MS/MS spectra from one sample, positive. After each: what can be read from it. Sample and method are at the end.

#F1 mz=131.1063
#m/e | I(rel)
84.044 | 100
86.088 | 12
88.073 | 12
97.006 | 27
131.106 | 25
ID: Best ion formula, uncertain: C7H15O2+. tR 116 s.

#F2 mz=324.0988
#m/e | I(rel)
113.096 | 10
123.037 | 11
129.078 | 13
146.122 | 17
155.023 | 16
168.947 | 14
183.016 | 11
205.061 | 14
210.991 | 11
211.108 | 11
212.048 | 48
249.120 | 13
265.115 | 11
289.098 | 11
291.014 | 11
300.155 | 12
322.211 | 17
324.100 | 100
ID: Small ions: 113.096 C7H13O+. Formula: undetermined. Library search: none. tR 156 s.

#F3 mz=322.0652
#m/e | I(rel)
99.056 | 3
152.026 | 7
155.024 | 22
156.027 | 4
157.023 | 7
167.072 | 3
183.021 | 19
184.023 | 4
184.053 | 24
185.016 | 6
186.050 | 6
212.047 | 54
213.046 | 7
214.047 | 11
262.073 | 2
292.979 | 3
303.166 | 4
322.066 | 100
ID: [M+H]+ of C16H16ClNO2S; best candidate, uncertain: Clopidogrel, COC(=O)C(c1ccccc1Cl)N1CCc2sccc2C1. Estimated probability 0.56. tR 319 s.
Candidates for C16H16ClNO2S [M+H]+, with the chance of each: Clopidogrel, COC(=O)C(c1ccccc1Cl)N1CCc2sccc2C1 (56%); COC(=O)C(c1ccccc1Cl)N1CCc2ccsc2C1 (7%); something else (37%)
Annotated peaks: 322.066: C16H17ClNO2S+ precursor; 213.046: C14H10Cl+ (loss of C2H7NO2S); 212.047: C10H11ClNO2+ (loss of C6H6S); 186.050: C12H10S+•; 185.016: C12H6Cl+ (loss of C4H11NO2S); 184.053: C9H11ClNO+ (loss of C7H6OS); 183.021: C9H8ClO2+ (loss of C7H9NS); 152.026: C8H7ClN+ (loss of C8H10O2S)

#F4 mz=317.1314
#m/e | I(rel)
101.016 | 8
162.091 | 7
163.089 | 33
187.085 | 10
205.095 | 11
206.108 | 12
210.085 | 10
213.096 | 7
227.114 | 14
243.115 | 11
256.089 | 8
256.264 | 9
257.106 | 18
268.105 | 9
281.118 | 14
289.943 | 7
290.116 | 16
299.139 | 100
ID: Formula: undetermined. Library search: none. tR 329 s.

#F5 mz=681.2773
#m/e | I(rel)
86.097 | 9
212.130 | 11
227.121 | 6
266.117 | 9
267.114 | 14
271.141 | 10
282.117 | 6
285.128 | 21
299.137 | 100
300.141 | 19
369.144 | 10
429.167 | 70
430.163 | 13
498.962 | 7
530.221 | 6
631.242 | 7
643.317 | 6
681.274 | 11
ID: Small ions: 86.097 C5H12N+. Candidate ion formulas, none certain: C37H42N2NaO9+ (score 0.11, explains 86%). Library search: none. tR 251 s.

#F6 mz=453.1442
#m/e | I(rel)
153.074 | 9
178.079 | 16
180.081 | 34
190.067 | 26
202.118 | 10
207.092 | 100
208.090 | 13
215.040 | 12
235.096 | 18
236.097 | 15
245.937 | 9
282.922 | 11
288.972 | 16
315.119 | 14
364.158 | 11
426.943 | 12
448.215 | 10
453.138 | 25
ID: C22H22ClN6O3+; most likely C22H21ClN6O3 as [M+H]+. No structure assigned. tR 228 s.

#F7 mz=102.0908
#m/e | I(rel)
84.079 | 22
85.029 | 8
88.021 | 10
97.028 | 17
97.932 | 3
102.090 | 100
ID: Best ion formula, uncertain: C5H12NO+. A better scan would help confirm this. tR 88 s.

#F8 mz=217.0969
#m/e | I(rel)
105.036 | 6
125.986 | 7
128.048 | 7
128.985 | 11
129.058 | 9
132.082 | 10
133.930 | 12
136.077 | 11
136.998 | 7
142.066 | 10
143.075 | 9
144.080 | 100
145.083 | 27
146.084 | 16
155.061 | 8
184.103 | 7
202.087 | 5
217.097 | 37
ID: C12H13N2O2+; most likely C12H12N2O2 as [M+H]+. No structure assigned. Estimated probability 0.84. tR 109 s.
Annotated peaks: 217.097: C12H13N2O2+ precursor; 144.080: C10H10N+ (loss of C2H3NO2); 142.066: C10H8N+ (loss of C2H5NO2); 128.048: C9H6N+ (loss of C3H7NO2)

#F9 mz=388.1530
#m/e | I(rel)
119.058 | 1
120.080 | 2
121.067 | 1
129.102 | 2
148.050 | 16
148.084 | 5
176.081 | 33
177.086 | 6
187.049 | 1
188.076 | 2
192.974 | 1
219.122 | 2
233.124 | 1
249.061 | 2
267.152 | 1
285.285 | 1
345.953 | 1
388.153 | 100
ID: [M+H]+ of C19H22ClN5O2; a weak lead is 4'-hydroxytrazodone, O=c1n(CCCN2CCN(c3ccc(O)c(Cl)c3)CC2)nc2ccccn12 or something close to it. Estimated probability 0.52. tR 138 s.
Candidates for C19H22ClN5O2 [M+H]+, with the chance of each: 4'-hydroxytrazodone, O=c1n(CCCN2CCN(c3ccc(O)c(Cl)c3)CC2)nc2ccccn12 (35%); O=c1n(CCC[N+]2([O-])CCN(c3cccc(Cl)c3)CC2)nc2ccccn12 (4%); something else (61%)
Annotated peaks: 388.153: C19H23ClN5O2+ precursor; 187.049: C10H7N2O2+; 176.081: C9H10N3O+; 148.050: C7H6N3O+; 129.102: C6H13N2O+; 120.080: C8H10N+

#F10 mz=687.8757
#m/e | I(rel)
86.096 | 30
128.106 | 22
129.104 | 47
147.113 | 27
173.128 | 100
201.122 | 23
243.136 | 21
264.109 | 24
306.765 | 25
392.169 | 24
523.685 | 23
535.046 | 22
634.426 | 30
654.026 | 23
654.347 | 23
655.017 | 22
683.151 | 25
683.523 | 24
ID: Small ions: 147.113 C6H15N2O2+, 86.096 C5H12N+. Commonly read as 86.096 (leucine or isoleucine immonium), though other structures fit. Formula: undetermined. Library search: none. tR 233 s.

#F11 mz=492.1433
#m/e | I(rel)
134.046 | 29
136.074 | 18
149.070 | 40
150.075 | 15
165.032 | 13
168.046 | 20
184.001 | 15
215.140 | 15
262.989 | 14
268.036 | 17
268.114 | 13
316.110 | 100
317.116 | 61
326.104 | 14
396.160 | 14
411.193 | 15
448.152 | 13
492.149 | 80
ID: Losses from the precursor: CO2 to 448.152, C6H8O6 to 316.110. Formula: undetermined. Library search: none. tR 123 s.

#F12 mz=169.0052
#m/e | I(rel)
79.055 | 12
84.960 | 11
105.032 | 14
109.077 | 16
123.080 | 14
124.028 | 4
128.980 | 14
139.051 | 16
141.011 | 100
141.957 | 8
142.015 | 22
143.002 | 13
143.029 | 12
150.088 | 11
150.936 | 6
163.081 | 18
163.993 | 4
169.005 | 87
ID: The ion is C8H6ClO2+. May be an in-source fragment. tR 162 s.

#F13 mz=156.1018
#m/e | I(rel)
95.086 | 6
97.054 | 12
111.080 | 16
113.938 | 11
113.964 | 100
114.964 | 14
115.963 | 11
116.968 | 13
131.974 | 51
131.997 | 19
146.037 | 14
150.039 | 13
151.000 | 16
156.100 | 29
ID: Best ion formula, uncertain: C8H14NO2+. Some main peaks are unassigned, so the spectrum may be mixed. tR 112 s.

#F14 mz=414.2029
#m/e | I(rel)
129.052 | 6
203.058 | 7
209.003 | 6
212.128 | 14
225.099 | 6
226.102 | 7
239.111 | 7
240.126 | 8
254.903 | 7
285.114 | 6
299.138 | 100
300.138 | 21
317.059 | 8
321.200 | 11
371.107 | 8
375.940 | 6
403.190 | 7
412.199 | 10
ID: Best ion formula, uncertain: C22H28N3O5+. Estimated probability 0.53. tR 221 s.
Candidates for C22H27N3O5 [M+H]+, with the chance of each: O=C(O)C1CCCN1C(=O)CCCCCN1C(=O)C2Cc3ccccc3CN2C1=O (34%); something else (66%)
Annotated peaks: 300.138: C21H18NO+ (loss of CH10N2O4); 299.138: C17H19N2O3+ (loss of C5H9NO2); 212.128: C11H18NO3+

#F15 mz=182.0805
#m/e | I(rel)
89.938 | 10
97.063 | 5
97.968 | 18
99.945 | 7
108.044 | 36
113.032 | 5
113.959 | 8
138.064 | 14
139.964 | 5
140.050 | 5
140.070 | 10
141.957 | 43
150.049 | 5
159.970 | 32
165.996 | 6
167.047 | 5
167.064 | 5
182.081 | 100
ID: Best ion formula, uncertain: C9H12NO3+. A better scan would help confirm this. tR 93 s.

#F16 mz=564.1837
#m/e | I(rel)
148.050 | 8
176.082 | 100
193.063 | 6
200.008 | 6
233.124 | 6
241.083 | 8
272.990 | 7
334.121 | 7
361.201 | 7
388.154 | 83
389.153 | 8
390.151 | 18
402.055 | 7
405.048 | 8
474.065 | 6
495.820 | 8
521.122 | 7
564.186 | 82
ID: C25H31ClN5O8+; most likely C25H30ClN5O8 as [M+H]+. No structure assigned. Estimated probability 0.90. tR 103 s.
Candidates for C25H30ClN5O8 [M+H]+, with the chance of each: O=C(O)C1OC(Oc2ccc(N3CCN(CCCn4nc5ccccn5c4=O)CC3)cc2Cl)C(O)C(O)C1O (in silico) (21%); something else (79%)
Annotated peaks: 564.186: C25H31ClN5O8+ precursor; 405.048: C18H14ClN2O7+ (loss of C7H17N3O); 272.990: C9H6ClN2O6+; 241.083: C9H18ClO5+; 233.124: C8H17N4O4+; 193.063: C8H14ClO3+; 176.082: C9H10N3O+; 148.050: C7H6N3O+

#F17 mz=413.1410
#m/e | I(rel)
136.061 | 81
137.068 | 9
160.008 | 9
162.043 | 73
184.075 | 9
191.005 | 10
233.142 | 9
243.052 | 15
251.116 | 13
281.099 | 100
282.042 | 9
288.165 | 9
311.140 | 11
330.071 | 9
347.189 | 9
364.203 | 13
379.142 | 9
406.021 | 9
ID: [M+H]+ of C15H20N6O8; best candidate, uncertain: N6-Threonylcarbamoyladenosine, CC(O)C(NC(=O)Nc1ncnc2c1ncn2C1OC(CO)C(O)C1O)C(=O)O. Likely class: Purine nucleosides. Estimated probability 0.51. tR 108 s.
Candidates for C15H20N6O8 [M+H]+, with the chance of each: N6-Threonylcarbamoyladenosine, CC(O)C(NC(=O)Nc1ncnc2c1ncn2C1OC(CO)C(O)C1O)C(=O)O (51%); CC(O)C(NC(=O)Nc1ncnc2c1ncn2C1(CO)OCC(O)C1O)C(=O)O (6%); CC(O)C(NC(=O)Nc1ncnc2c1ncn2C1(O)COC(CO)C1O)C(=O)O (5%); something else (38%)
Annotated peaks: 281.099: C10H13N6O4+ (loss of C5H8O4); 251.116: C14H13N5+•; 184.075: C12H10NO+; 162.043: C8H6N2O2+•; 160.008: CH6NO8+

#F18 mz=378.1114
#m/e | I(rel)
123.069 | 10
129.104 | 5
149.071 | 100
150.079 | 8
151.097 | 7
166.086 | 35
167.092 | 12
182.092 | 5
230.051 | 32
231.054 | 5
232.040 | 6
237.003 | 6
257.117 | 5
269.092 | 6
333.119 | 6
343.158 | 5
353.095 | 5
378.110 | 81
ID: C17H20N3O5S+; most likely C17H19N3O5S as [M+H]+. No structure assigned. Estimated probability 0.82. tR 201 s.
Candidates for C17H19N3O5S [M+H]+, with the chance of each: COc1ccc2nc(S(=O)(=O)Cc3ncc(CO)c(OC)c3C)[nH]c2c1 (11%); COc1ccc2nc(S(=O)Cc3ncc(CO)c(OC)c3CO)[nH]c2c1 (in silico) (4%); COc1ccc2nc(S(=O)Cc3c(CO)c(OC)c(C)c[n+]3[O-])[nH]c2c1 (in silico) (3%); something else (82%)
Annotated peaks: 378.110: C17H20N3O5S+ precursor; 269.092: C15H13N2O3+ (loss of C2H7NO2S); 257.117: C16H17O3+ (loss of CH3N3O2S); 230.051: C12H10N2OS+•; 182.092: C8H12N3O2+ (loss of C9H8O3S); 166.086: C9H12NO2+; 149.071: C8H9N2O+

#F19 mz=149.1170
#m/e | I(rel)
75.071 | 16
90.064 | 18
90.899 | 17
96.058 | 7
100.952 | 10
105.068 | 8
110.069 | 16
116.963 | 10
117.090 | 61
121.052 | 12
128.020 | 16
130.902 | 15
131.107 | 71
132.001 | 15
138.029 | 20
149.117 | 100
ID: C7H17O3+; most likely C7H16O3 as [M+H]+. No structure assigned. tR 118 s.

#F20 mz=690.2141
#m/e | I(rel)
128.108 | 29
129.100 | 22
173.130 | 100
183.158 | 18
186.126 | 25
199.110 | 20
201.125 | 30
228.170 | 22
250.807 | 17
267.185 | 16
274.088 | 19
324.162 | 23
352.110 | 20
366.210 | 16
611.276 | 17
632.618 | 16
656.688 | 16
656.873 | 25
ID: Formula: undetermined. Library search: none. tR 238 s.

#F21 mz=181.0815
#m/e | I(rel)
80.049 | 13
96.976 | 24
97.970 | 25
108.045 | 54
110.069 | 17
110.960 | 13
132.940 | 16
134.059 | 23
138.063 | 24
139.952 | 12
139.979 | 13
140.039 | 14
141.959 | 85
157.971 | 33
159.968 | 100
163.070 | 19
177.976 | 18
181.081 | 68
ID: Losses from the precursor: H2O to 163.070. Formula: undetermined. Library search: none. tR 91 s.

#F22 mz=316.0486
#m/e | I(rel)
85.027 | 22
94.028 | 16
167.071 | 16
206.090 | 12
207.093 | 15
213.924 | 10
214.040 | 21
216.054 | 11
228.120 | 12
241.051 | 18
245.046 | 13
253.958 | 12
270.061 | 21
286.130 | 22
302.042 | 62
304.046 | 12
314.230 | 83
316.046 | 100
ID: The ion is C15H11ClN3O3+. tR 268 s.

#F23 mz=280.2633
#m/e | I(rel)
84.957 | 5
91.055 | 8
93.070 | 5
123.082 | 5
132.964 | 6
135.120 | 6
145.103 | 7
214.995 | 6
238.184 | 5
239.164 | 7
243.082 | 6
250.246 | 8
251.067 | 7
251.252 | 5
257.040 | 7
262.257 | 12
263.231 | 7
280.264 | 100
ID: Best ion formula, uncertain: C18H34NO+. tR 365 s.

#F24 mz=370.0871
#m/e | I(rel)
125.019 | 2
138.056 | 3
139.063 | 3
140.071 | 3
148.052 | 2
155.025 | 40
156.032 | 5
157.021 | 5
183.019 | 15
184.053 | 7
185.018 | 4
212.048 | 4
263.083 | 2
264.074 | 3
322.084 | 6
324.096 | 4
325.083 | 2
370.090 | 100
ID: Losses from the precursor: CH4S to 322.084. Small ions: 140.071 C7H10NO2+. Candidate ion formulas, none certain: C15H17FN3O5S+ (score 0.10, explains 84%). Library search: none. tR 295 s.

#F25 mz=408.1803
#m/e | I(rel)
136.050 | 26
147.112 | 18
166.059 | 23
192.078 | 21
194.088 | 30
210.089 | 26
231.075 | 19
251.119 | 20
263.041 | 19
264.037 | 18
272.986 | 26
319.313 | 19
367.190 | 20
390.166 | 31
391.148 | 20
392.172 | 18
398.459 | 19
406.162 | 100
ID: Small ions: 147.112 C6H15N2O2+, 136.050 C6H6N3O+. Formula: undetermined. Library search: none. tR 154 s.

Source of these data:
Organism: Homo sapiens
Instrument: maXis 4G
Preparation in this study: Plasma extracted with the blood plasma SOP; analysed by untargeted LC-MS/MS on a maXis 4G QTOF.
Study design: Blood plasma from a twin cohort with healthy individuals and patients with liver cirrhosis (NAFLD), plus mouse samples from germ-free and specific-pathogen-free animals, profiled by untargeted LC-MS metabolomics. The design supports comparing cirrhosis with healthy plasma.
Clinical group: liver cirrhosis
Material: blood plasma
Data set: Nobel twin study blood plasma
